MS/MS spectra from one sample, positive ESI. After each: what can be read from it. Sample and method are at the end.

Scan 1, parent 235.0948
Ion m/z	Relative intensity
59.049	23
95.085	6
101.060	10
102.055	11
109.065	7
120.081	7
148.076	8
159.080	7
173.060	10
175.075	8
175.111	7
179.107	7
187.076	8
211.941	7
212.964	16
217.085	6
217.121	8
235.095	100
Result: Precursor loses H2O to 217.085. Small ions: 109.065 C7H9O+, 102.055 C4H8NO2+, 101.060 C5H9O2+, 95.085 C7H11+, 59.049 C3H7O+. No formula scored well. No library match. RT = 2.6 min

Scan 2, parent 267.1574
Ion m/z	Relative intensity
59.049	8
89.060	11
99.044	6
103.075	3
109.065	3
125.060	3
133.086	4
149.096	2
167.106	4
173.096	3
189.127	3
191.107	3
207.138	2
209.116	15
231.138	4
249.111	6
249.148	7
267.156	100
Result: Precursor loses H2O to 249.148. Small ions: 149.096 C10H13O+, 133.086 C6H13O3+, 125.060 C7H9O2+, 109.065 C7H9O+, 103.075 C5H11O2+, 99.044 C5H7O2+, 89.060 C4H9O2+, 59.049 C3H7O+. Possible markers: 133.086 (polyethylene glycol unit), 89.060 (polyethylene glycol unit). No formula scored well. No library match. RT = 2.6 min

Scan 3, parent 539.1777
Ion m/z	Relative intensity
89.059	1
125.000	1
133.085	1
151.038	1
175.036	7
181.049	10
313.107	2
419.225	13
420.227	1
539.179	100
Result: Small ions: 151.038 C8H7O3+, 133.085 C6H13O3+, 89.059 C4H9O2+. Tentative formulas, best first: C21H32N4NaO9S+ (93% of fragment height). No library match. RT = 2.7 min

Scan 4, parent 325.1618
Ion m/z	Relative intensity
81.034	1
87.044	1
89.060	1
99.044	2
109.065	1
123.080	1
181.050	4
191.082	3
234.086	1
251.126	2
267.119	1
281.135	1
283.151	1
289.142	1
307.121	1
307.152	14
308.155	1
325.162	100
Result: Ion C15H26NaO6+, likely [M+Na]+ of C15H26O6; structure open. Confidence 0.90. RT = 2.7 min.
Assigned peaks: 81.034 = C5H5O+; 87.044 = C4H7O2+; 89.060 = C4H9O2+; 99.044 = C5H7O2+; 109.065 = C7H9O+; 123.080 = C8H11O+; 251.126 = C12H20NaO4+ loss of C3H6O2; 281.135 = C13H22NaO5+ loss of C2H4O; 283.151 = C13H24NaO5+ loss of C2H2O; 307.152 = C15H24NaO5+ loss of H2O; 325.162 = C15H26NaO6+ (precursor)

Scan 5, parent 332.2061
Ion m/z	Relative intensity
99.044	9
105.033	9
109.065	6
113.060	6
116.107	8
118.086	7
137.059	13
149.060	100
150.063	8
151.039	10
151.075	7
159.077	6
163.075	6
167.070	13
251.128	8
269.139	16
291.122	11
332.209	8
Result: Ion formula probably C16H30NO6+. This scan alone may not settle the call. Confidence 0.81. RT = 2.7 min.
Assigned peaks: 99.044 = C5H7O2+; 105.033 = C7H5O+; 109.065 = C7H9O+; 113.060 = C6H9O2+; 137.059 = C8H9O2+ loss of C8H21NO4; 149.060 = C9H9O2+ loss of C7H21NO4; 151.039 = C8H7O3+ loss of C8H23NO3; 151.075 = C9H11O2+ loss of C7H19NO4; 163.075 = C10H11O2+ loss of C6H19NO4; 167.070 = C9H11O3+ loss of C7H19NO3; 251.128 = C14H19O4+ loss of C2H11NO2; 269.139 = C14H21O5+ loss of C2H9NO; 332.209 = C16H30NO6+ (precursor)

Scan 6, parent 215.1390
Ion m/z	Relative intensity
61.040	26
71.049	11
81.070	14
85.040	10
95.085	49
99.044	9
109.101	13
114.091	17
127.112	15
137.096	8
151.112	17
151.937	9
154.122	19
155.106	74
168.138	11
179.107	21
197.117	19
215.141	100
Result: Small ions: 168.138 C10H18NO+, 155.106 C9H15O2+, 154.122 C9H16NO+, 151.112 C10H15O+, 137.096 C9H13O+, 127.112 C8H15O+, 114.091 C6H12NO+, 109.101 C8H13+, 99.044 C5H7O2+, 95.085 C7H11+, 85.040 C3H5N2O+, 81.070 C6H9+, 71.049 C4H7O+. Tentative formulas, best first: C10H19N2O3+ (82% of fragment height). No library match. RT = 2.7 min

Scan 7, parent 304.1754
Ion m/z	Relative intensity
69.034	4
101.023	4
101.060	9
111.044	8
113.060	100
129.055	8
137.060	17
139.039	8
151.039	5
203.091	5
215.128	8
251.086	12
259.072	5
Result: [M+NH4]+ of C14H22O6; best candidate, uncertain: C=C(C)C(=O)OCCOCCOCCOC(=O)C(=C)C. Confidence 0.62. RT = 2.7 min.
Assigned peaks: 69.034 = C4H5O+; 101.023 = C4H5O3+; 101.060 = C5H9O2+; 111.044 = C6H7O2+ loss of C8H19NO4; 113.060 = C6H9O2+ loss of C8H17NO4; 129.055 = C6H9O3+ loss of C8H17NO3; 137.060 = C8H9O2+ loss of C6H17NO4; 139.039 = C7H7O3+ loss of C7H19NO3; 151.039 = C8H7O3+ loss of C6H19NO3; 203.091 = C9H15O5+ loss of C5H11NO; 215.128 = C11H19O4+ loss of C3H7NO2
Candidates for C14H22O6 [M+NH4]+, with the chance of each: C=C(C)C(=O)OCCOCCOCCOC(=O)C(=C)C: 62%; 9,10-dihydro-(6R,11R,12R,14R)-colletodiol, CC1CC(O)C(O)CCC(=O)OC(C)CC=CC(=O)O1: 3%; 8-[2-(2-methylprop-2-enoyloxy)ethoxy]-8-oxooctanoic acid, C=C(C)C(=O)OCCOC(=O)CCCCCCC(=O)O: 3%; other: 32%

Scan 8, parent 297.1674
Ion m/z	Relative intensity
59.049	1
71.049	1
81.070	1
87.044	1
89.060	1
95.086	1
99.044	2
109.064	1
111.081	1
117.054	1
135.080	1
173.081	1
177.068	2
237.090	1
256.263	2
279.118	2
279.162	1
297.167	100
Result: Ion C14H26NaO5+, likely [M+Na]+ of C14H26O5; structure open. Confidence 0.79. RT = 2.7 min.
Assigned peaks: 59.049 = C3H7O+; 71.049 = C4H7O+; 81.070 = C6H9+; 87.044 = C4H7O2+; 89.060 = C4H9O2+; 95.086 = C7H11+; 99.044 = C5H7O2+ loss of C9H19NaO3; 109.064 = C7H9O+ loss of C7H17NaO4; 111.081 = C7H11O+ loss of C7H15NaO4; 117.054 = C5H9O3+ loss of C9H17NaO2; 135.080 = C9H11O+ loss of C5H15NaO4; 173.081 = C8H13O4+ loss of C6H13NaO; 297.167 = C14H26NaO5+ (precursor)

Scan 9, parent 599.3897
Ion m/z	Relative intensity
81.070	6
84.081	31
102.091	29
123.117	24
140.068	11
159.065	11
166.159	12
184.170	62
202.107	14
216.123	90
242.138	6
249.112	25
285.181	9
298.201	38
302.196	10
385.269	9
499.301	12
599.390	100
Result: Ion formula probably C31H55N2O9+. Confidence 0.67. RT = 2.8 min.
Assigned peaks: 81.070 = C6H9+; 84.081 = C5H10N+; 102.091 = C5H12NO+; 123.117 = C9H15+; 159.065 = C7H11O4+; 166.159 = C11H20N+; 184.170 = C11H22NO+; 202.107 = C9H16NO4+; 216.123 = C10H18NO4+; 242.138 = C12H20NO4+; 249.112 = C14H17O4+; 285.181 = C14H25N2O4+; 298.201 = C16H28NO4+; 302.196 = C15H28NO5+; 385.269 = C20H37N2O5+; 499.301 = C25H43N2O8+ loss of C6H12O; 599.390 = C31H55N2O9+ (precursor)

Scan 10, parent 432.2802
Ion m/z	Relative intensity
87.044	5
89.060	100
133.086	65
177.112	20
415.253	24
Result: Likely Nonaethylene glycol, OCCOCCOCCOCCOCCOCCOCCOCCOCCO (C18H38O10, [M+NH4]+). Class: Organooxygen compounds. Confidence 0.88. RT = 2.8 min.
Assigned peaks: 87.044 = C4H7O2+; 89.060 = C4H9O2+ (piece *CCOCCO); 133.086 = C6H13O3+ (piece *CCOCCOCCO); 177.112 = C8H17O4+ (piece *CCOCCOCCOCCO); 415.253 = C18H39O10+ loss of NH3
Candidates for C18H38O10 [M+NH4]+, with the chance of each: Nonaethylene glycol, OCCOCCOCCOCCOCCOCCOCCOCCOCCO: 88%; other: 12%

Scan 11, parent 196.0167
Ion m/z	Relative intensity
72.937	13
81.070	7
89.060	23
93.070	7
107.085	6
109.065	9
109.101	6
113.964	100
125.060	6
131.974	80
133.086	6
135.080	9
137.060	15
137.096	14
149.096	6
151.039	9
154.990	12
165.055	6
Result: Reads as iron adduct ion (FeC6H10N3O+). Confidence 0.73. RT = 2.8 min

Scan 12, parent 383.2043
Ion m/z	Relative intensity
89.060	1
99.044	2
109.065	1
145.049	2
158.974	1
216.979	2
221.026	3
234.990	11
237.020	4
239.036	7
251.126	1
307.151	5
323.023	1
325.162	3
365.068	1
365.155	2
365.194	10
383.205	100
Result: Ion C18H32NaO7+, likely [M+Na]+ of C18H32O7; structure open. RT = 2.8 min

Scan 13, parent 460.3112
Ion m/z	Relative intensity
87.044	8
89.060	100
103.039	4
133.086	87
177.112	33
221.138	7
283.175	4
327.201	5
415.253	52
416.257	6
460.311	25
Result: [M+NH4]+ of C20H42O10; best candidate, uncertain: PEG-10EO, CCOCCOCCOCCOCCOCCOCCOCCOCCOCCO. Class: Organooxygen compounds. Confidence 0.55. RT = 2.8 min.
Assigned peaks: 87.044 = C4H7O2+; 89.060 = C4H9O2+; 103.039 = C4H7O3+; 133.086 = C6H13O3+; 177.112 = C8H17O4+; 221.138 = C10H21O5+; 283.175 = C12H27O7+ loss of C8H19NO3; 327.201 = C14H31O8+ loss of C6H15NO2; 415.253 = C18H39O10+ loss of C2H7N; 460.311 = C20H46NO10+ (precursor)
Candidates for C20H42O10 [M+NH4]+, with the chance of each: PEG-10EO, CCOCCOCCOCCOCCOCCOCCOCCOCCOCCO: 55%; other: 45%

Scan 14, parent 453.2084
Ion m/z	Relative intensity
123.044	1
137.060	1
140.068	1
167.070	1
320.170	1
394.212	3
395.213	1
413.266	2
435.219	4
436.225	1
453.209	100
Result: Ion formula probably C18H38KO10+. Another ion of the same compound would help confirm this. RT = 2.8 min

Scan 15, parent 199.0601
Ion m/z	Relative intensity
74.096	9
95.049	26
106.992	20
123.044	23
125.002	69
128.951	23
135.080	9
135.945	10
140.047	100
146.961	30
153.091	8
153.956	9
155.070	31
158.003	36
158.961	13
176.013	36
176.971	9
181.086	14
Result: Ion C9H11O5+, likely [M+H]+ of C9H10O5; structure open. RT = 2.8 min

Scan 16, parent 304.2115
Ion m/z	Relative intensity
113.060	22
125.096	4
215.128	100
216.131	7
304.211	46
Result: Ion C15H30NO5+, likely [M+NH4]+ of C15H26O5; structure open. This scan alone may not settle the call. Confidence 0.78. RT = 2.8 min.
Assigned peaks: 113.060 = C6H9O2+ loss of C9H21NO3; 125.096 = C8H13O+ loss of C7H17NO4; 215.128 = C11H19O4+ loss of C4H11NO; 304.211 = C15H30NO5+ (precursor)

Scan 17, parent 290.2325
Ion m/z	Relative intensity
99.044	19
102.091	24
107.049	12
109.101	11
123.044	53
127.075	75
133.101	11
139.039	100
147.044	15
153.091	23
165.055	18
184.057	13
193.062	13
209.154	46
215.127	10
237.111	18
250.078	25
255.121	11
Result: Ion formula probably C15H32NO4+. Confidence 0.56. RT = 2.9 min.
Assigned peaks: 99.044 = C5H7O2+ loss of C10H25NO2; 107.049 = C7H7O+ loss of C8H25NO3; 109.101 = C8H13+ loss of C7H19NO4; 123.044 = C7H7O2+ loss of C8H25NO2; 127.075 = C7H11O2+ loss of C8H21NO2; 133.101 = C10H13+ loss of C5H19NO4; 153.091 = C9H13O2+ loss of C6H19NO2; 209.154 = C13H21O2+ loss of C2H11NO2

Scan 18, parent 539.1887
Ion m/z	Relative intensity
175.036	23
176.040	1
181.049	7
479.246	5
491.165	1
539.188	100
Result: Ion C27H32NaO10+, likely [M+Na]+ of C27H32O10; structure open. Confidence 0.73. RT = 2.9 min.
Assigned peaks: 175.036 = C8H8NaO3+; 181.049 = C9H9O4+; 539.188 = C27H32NaO10+ (precursor)
Candidates for C27H32O10 [M+Na]+, with the chance of each: COc1cc(C(O)C(CO)Oc2ccc(C(O)C(CO)c3ccc(O)c(OC)c3)cc2OC)ccc1O: 24%; other: 76%

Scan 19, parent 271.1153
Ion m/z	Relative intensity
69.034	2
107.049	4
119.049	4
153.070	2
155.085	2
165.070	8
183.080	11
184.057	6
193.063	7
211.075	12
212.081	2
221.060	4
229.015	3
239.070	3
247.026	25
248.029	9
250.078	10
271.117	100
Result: Small ions: 155.085 C12H11+, 153.070 C12H9+, 107.049 C7H7O+, 69.034 C4H5O+. No formula scored well. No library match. RT = 2.9 min

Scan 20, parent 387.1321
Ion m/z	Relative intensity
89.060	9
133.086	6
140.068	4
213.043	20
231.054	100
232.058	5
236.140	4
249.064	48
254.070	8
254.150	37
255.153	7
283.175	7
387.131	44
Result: Small ions: 133.086 C6H13O3+, 89.060 C4H9O2+. No formula scored well. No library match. RT = 2.9 min

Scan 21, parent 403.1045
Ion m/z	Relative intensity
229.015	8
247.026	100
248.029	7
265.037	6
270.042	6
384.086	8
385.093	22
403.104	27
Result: Reads as iron adduct ion (FeC16H27O8+). Confidence 0.64. RT = 2.9 min

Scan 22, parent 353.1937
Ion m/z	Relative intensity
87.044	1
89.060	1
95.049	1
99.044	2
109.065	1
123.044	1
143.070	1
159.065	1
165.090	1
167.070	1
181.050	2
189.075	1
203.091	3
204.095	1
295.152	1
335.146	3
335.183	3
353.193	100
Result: Ion formula probably C17H30NaO6+. This scan alone may not settle the call. Confidence 0.79. RT = 2.9 min.
Assigned peaks: 87.044 = C4H7O2+; 89.060 = C4H9O2+; 95.049 = C6H7O+; 99.044 = C5H7O2+; 109.065 = C7H9O+; 123.044 = C7H7O2+; 143.070 = C7H11O3+; 159.065 = C7H11O4+ loss of C10H19NaO2; 165.090 = C10H13O2+ loss of C7H17NaO4; 167.070 = C9H11O3+ loss of C8H19NaO3; 181.050 = C9H9O4+ loss of C8H21NaO2; 189.075 = C8H13O5+ loss of C9H17NaO; 203.091 = C9H15O5+ loss of C8H15NaO; 295.152 = C14H24NaO5+ loss of C3H6O; 335.183 = C17H28NaO5+ loss of H2O; 353.193 = C17H30NaO6+ (precursor)

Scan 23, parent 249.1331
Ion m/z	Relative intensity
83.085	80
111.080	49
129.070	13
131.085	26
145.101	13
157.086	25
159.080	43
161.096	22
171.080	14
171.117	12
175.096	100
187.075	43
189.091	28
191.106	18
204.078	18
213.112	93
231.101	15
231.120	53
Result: Tentatively the lipid MG 8:1;O2 (C11H20O6, [M+H]+). Confidence 0.54. RT = 2.9 min.
Assigned peaks: 83.085 = C6H11+ loss of C5H10O6; 111.080 = C7H11O+ loss of C4H10O5; 129.070 = C10H9+ loss of CH12O6; 131.085 = C10H11+ loss of CH10O6; 157.086 = C8H13O3+ loss of C3H8O3; 159.080 = C11H11O+ loss of H10O5; 175.096 = C8H15O4+ loss of C3H6O2; 213.112 = C11H17O4+ loss of 2 H2O

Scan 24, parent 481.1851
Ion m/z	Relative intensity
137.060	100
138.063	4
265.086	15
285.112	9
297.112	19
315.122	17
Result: Ion formula probably C27H29O8+. Confidence 0.86. RT = 2.9 min.
Assigned peaks: 137.060 = C8H9O2+; 265.086 = C17H13O3+; 285.112 = C17H17O4+ loss of C10H12O4; 297.112 = C18H17O4+ loss of C9H12O4; 315.122 = C18H19O5+ loss of C9H10O3

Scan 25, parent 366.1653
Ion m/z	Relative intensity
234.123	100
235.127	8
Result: Precursor loses C5H8O4 to 234.123. Tentative formulas, best first: C17H24N3O6+ (83% of fragment height). Top candidate: [M+H]+ of C17H23N3O6. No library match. RT = 2.9 min

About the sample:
Source given for the study: built environment
Instrument: Q Exactive
This injection: extract: 50% ethanol; material: cloth surface swab; surface location: 2nd floor west lounge; setting: research building; method: C18 positive ESI Q Exactive Plus
Data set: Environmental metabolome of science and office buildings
